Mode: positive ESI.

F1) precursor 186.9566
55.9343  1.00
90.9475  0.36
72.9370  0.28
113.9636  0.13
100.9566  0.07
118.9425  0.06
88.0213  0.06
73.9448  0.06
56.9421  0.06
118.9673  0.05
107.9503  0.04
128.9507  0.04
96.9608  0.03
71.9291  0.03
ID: Reads as inorganic or metal-containing ion. Confidence 0.80. Retention 4.2 min.

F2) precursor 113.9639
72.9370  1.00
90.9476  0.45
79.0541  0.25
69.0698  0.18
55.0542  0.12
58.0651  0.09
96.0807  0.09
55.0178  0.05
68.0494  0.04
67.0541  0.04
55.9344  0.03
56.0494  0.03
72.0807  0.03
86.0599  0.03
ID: Probably not a sample metabolite as such: iron adduct ion, FeC2H4NO+. Confidence 0.97. Retention 4.2 min.

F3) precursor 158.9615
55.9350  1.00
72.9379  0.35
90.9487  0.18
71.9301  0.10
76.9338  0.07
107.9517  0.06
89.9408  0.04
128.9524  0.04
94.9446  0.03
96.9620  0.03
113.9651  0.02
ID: Reads as inorganic or metal-containing ion. Confidence 0.80. Retention 4.2 min.

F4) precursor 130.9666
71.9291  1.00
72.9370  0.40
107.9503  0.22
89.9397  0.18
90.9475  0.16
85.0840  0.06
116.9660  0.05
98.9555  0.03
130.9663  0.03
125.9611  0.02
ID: Reads as inorganic or metal-containing ion. Confidence 0.80. Retention 4.2 min.

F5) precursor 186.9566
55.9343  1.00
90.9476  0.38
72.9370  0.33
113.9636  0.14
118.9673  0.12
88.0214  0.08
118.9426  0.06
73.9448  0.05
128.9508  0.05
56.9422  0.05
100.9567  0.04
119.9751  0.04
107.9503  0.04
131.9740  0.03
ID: Reads as inorganic or metal-containing ion. Confidence 0.80. Retention 4.2 min.

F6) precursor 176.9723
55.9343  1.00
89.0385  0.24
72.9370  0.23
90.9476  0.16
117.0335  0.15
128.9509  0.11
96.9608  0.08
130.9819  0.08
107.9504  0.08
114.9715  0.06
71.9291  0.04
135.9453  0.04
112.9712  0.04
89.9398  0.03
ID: Reads as inorganic or metal-containing ion. Confidence 0.80. Retention 4.2 min.

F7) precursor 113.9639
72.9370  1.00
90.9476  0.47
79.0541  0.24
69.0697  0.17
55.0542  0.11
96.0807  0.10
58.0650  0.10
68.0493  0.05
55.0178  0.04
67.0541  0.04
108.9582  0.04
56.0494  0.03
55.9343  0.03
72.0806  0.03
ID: Probably not a sample metabolite as such: iron adduct ion, FeC2H4NO+. Confidence 0.97. Retention 4.3 min.

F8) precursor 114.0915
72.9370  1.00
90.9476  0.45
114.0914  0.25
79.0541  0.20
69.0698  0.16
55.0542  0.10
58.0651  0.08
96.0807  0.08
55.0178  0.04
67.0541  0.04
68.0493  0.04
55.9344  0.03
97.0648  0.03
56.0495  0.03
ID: Ion formula C6H12NO+; adduct and structure open. Some main peaks are unassigned, so the spectrum may be mixed. Retention 4.3 min.

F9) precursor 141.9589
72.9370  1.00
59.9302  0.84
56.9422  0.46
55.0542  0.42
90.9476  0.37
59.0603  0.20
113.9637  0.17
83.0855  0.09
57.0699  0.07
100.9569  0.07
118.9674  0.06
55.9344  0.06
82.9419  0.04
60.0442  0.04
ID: Reads as inorganic or metal-containing ion. Confidence 0.80. Retention 4.3 min.

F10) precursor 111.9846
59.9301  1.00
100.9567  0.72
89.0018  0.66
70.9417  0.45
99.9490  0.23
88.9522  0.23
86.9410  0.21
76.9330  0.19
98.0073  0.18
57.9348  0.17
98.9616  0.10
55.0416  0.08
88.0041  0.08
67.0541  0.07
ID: Reads as inorganic or metal-containing ion. Confidence 0.80. Retention 4.3 min.

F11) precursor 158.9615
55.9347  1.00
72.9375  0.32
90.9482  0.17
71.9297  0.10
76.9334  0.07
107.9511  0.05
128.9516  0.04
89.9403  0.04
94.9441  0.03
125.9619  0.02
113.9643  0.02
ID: Reads as inorganic or metal-containing ion. Confidence 0.80. Retention 4.3 min.

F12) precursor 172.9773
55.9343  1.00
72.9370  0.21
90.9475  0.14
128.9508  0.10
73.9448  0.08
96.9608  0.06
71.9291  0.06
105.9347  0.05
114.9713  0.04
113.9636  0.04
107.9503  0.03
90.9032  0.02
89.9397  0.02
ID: Reads as inorganic or metal-containing ion. Confidence 0.80. Retention 4.3 min.

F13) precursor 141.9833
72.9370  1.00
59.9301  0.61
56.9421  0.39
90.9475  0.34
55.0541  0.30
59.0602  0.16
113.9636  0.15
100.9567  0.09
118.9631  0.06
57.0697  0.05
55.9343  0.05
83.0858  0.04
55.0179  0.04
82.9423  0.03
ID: Reads as inorganic or metal-containing ion. Confidence 0.80. Retention 4.3 min.

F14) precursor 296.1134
98.0599  1.00 [C5H8NO+]
208.0971  0.28 [C11H14NO3+ (C3H4O3 lost)]
72.0806  0.20 [C4H10N+]
236.0926  0.19 [C12H14NO4+ (C2H4O2 lost)]
70.0650  0.10 [C4H8N+]
163.0390  0.08 [C9H7O3+]
139.0396  0.07 [C7H7O3+]
111.0439  0.06 [C6H7O2+]
232.0977  0.05
179.0343  0.05 [C9H7O4+]
207.0292  0.04
166.0268  0.04
137.0602  0.03
59.0490  0.03
ID: Ion C14H18NO6+, likely [M+H]+ of C14H17NO6; structure open. Confidence 0.74. Retention 4.3 min.

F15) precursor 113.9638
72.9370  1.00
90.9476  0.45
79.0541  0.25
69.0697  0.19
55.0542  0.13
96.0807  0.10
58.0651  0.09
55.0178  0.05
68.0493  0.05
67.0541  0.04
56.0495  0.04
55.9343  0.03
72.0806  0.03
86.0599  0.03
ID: Probably not a sample metabolite as such: iron adduct ion, FeC2H4NO+. Confidence 0.97. Retention 4.3 min.

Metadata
Organism or sample type: Piper
MS platform: Orbitrap ID-X
Preparation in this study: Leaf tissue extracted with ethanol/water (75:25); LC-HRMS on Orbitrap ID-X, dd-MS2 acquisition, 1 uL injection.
Extract: ethanol/water 75:25
Method: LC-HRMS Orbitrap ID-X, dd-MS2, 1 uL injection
Material: leaf
Project: Piper Plants LC-HRMS Screening
